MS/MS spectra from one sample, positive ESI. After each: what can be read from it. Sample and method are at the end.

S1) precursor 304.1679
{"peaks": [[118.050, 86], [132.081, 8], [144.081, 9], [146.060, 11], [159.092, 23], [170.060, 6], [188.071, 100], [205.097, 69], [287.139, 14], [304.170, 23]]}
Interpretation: Likely Val-trp, CC(C)C(N)C(=O)NC(Cc1c[nH]c2ccccc12)C(=O)O or a close isomer (C16H21N3O3, [M+H]+). Retention 195 s.
Chance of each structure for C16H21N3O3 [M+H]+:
  Val-trp, CC(C)C(N)C(=O)NC(Cc1c[nH]c2ccccc12)C(=O)O: 24%
  tryptophylvaline, CC(C)C(NC(=O)C(N)Cc1c[nH]c2ccccc12)C(=O)O: 9%
  other: 67%
Fragment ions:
  118.050: C4H8NO3+
  132.081: C9H10N+
  144.081: C10H10N+
  146.060: C9H8NO+
  159.092: C10H11N2+
  170.060: C11H8NO+
  188.071: C11H10NO2+
  205.097: C11H13N2O2+
  287.139: C16H19N2O3+
  304.170: precursor

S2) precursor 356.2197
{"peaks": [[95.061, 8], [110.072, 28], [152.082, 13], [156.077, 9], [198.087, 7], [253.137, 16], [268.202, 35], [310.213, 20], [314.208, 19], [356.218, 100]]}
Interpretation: Tentative composition C17H30N3O5+. Retention 195 s.
Chance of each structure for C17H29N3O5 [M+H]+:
  N(alpha)-acetyl-N(tele)-(1,4-dihydroxynonan-3-yl)-histidine, CCCCCC(O)C(CCO)n1cnc(CC(NC(C)=O)C(=O)O)c1: 41%
  other: 59%
Fragment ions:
  95.061: C5H7N2+
  110.072: C5H8N3+
  152.082: C7H10N3O+
  156.077: C6H10N3O2+
  198.087: C8H12N3O3+
  268.202: C14H26N3O2+
  310.213: C16H28N3O3+
  314.208: C15H28N3O4+
  356.218: precursor

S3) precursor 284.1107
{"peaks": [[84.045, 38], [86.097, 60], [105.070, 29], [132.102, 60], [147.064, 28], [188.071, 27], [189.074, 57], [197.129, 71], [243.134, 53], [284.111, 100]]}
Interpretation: Low-mass fragments fit 132.102 C6H14NO2+, 105.070 C8H9+, 86.097 C5H12N+, 84.045 C4H6NO+. Commonly read as 86.097 (leucine or isoleucine immonium), 84.045 (glutamate or glutamine fragment), though other structures fit. Retention 196 s.

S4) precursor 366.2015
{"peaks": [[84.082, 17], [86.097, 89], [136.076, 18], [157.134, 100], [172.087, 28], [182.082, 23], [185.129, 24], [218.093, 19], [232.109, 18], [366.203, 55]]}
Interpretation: Tentatively Ala-Ile-Tyr, CCC(C)C(NC(=O)C(C)N)C(=O)NC(Cc1ccc(O)cc1)C(=O)O or a related isomer (C18H27N3O5, [M+H]+). Class: Polypeptides. Retention 196 s.
Chance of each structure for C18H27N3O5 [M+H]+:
  Ile-Ala-Tyr, CCC(C)C(N)C(=O)NC(C)C(=O)NC(Cc1ccc(O)cc1)C(=O)O: 17%
  Ala-Ile-Tyr, CCC(C)C(NC(=O)C(C)N)C(=O)NC(Cc1ccc(O)cc1)C(=O)O: 10%
  Leu-Ala-Tyr, CC(C)CC(N)C(=O)NC(C)C(=O)NC(Cc1ccc(O)cc1)C(=O)O: 6%
  other: 67%
Fragment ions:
  84.082: C5H10N+
  86.097: C5H12N+
  136.076: C8H10NO+
  157.134: C8H17N2O+
  172.087: C10H10N3+
  182.082: C9H12NO3+
  185.129: C9H17N2O2+
  218.093: C11H12N3O2+
  232.109: C12H14N3O2+
  366.203: precursor

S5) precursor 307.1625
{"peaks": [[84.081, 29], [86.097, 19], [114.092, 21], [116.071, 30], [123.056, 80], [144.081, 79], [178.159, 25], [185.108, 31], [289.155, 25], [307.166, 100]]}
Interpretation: Low-mass fragments fit 123.056 C6H7N2O+, 116.071 C5H10NO2+, 114.092 C6H12NO+, 86.097 C5H12N+, 84.081 C5H10N+. Commonly read as 86.097 (leucine or isoleucine immonium), 84.081 (lysine or pipecolate immonium), though other structures fit. Retention 196 s.

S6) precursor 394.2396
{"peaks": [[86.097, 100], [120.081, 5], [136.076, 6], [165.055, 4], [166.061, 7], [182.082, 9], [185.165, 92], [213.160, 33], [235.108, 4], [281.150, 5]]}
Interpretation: Low-mass fragments fit 120.081 C8H10N+, 86.097 C5H12N+. Commonly read as 86.097 (leucine or isoleucine immonium), though other structures fit. Retention 196 s.

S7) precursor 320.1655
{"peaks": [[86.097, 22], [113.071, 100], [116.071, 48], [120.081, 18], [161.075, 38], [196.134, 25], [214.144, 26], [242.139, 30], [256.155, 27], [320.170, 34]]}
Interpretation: Likely formula C13H25N3O4S ([M+H]+, ion C13H26N3O4S+). A better scan would help confirm this. Retention 198 s.
Fragment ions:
  86.097: C5H12N+
  113.071: C5H9N2O+
  116.071: C5H10NO2+
  120.081: C8H10N+
  161.075: C6H13N2OS+
  196.134: C11H18NO2+
  214.144: C11H20NO3+
  242.139: C12H20NO4+
  256.155: C13H22NO4+

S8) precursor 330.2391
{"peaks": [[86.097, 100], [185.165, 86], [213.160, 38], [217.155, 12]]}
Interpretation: Tentatively Ile-Val-Val, CCC(C)C(N)C(=O)NC(C(=O)NC(C(=O)O)C(C)C)C(C)C or a related isomer (C16H31N3O4, [M+H]+). Retention 199 s.
Chance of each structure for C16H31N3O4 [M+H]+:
  Ile-Val-Val, CCC(C)C(N)C(=O)NC(C(=O)NC(C(=O)O)C(C)C)C(C)C: 22%
  Leu-Val-Val, CC(C)CC(N)C(=O)NC(C(=O)NC(C(=O)O)C(C)C)C(C)C: 19%
  Val-Leu-Val, CC(C)CC(NC(=O)C(N)C(C)C)C(=O)NC(C(=O)O)C(C)C: 3%
  other: 56%
Fragment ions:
  86.097: C5H12N+
  185.165: C10H21N2O+
  213.160: C11H21N2O2+
  217.155: C10H21N2O3+

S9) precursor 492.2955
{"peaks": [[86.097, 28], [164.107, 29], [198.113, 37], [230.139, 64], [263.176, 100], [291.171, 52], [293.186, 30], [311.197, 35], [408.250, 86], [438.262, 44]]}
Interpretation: Likely formula C22H41N3O9 ([M+H]+, ion C22H42N3O9+). Retention 200 s.
Chance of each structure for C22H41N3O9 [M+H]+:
  CC(C)CC(NC(=O)C(NCC(=O)C(O)C(O)C(O)CO)C(C)C)C(=O)NC(C(=O)O)C(C)C (in silico): 12%
  other: 88%
Fragment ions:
  86.097: C5H12N+
  164.107: C10H14NO+
  198.113: C10H16NO3+
  230.139: C11H20NO4+
  263.176: C15H23N2O2+
  311.197: C16H27N2O4+
  408.250: C21H34N3O5+
  438.262: C22H36N3O6+

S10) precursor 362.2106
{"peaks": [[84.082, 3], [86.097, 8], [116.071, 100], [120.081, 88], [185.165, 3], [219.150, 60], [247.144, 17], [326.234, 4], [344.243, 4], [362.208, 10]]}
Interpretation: Low-mass fragments fit 120.081 C8H10N+, 116.071 C5H10NO2+, 86.097 C5H12N+. Commonly read as 120.081 (phenylalanine immonium), though other structures fit. Candidate ion formulas, none certain: C16H32N3O4S+ 0.33. Retention 200 s.

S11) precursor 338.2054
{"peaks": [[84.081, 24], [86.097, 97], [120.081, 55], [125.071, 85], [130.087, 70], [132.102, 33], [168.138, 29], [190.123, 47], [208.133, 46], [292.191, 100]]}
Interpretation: Low-mass fragments fit 125.071 C6H9N2O+, 120.081 C8H10N+, 86.097 C5H12N+, 84.081 C5H10N+. Commonly read as 120.081 (phenylalanine immonium), 86.097 (leucine or isoleucine immonium), 84.081 (lysine or pipecolate immonium), though other structures fit. Retention 201 s.

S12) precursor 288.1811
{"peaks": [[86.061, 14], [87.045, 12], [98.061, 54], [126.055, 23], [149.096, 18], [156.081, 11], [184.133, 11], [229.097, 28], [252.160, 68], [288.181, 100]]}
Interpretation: Likely formula C14H25NO5 ([M+H]+, ion C14H26NO5+). Retention 202 s.
Fragment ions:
  86.061: C4H8NO+
  87.045: C4H7O2+
  98.061: C5H8NO+
  126.055: C6H8NO2+
  149.096: C10H13O+
  156.081: C11H10N+
  184.133: C10H18NO2+
  252.160: C14H22NO3+
  288.181: precursor

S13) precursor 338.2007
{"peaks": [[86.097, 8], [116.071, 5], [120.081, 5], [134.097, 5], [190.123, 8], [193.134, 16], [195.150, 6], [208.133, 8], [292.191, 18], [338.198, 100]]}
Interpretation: Low-mass fragments fit 134.097 C9H12N+, 120.081 C8H10N+, 116.071 C5H10NO2+, 86.097 C5H12N+. Commonly read as 120.081 (phenylalanine immonium), 86.097 (leucine or isoleucine immonium), though other structures fit. Retention 203 s.

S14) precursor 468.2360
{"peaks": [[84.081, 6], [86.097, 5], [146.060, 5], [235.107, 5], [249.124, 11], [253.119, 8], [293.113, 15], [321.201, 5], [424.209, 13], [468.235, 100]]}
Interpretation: Low-mass fragments fit 86.097 C5H12N+, 84.081 C5H10N+. Commonly read as 86.097 (leucine or isoleucine immonium), 84.081 (lysine or pipecolate immonium), though other structures fit. Candidate ion formulas, none certain: C22H34N3O8+ 0.23. Retention 203 s.

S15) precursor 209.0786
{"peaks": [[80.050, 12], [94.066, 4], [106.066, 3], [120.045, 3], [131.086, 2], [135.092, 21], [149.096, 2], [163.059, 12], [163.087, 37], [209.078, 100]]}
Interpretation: Low-mass fragments fit 135.092 C8H11N2+, 106.066 C7H8N+, 80.050 C5H6N+. Retention 204 s.

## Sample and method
Sample origin: Mus musculus
Instrument: Q Exactive
Study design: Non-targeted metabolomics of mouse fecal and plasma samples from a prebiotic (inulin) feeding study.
Preparation in this study: Extraction with Phree phospholipid removal kit; LC-MS/MS on Q Exactive.
Extract: Phree phospholipid removal kit
Treatment: inulin prebiotic
Material: feces
Title: Plasma and Fecal Samples
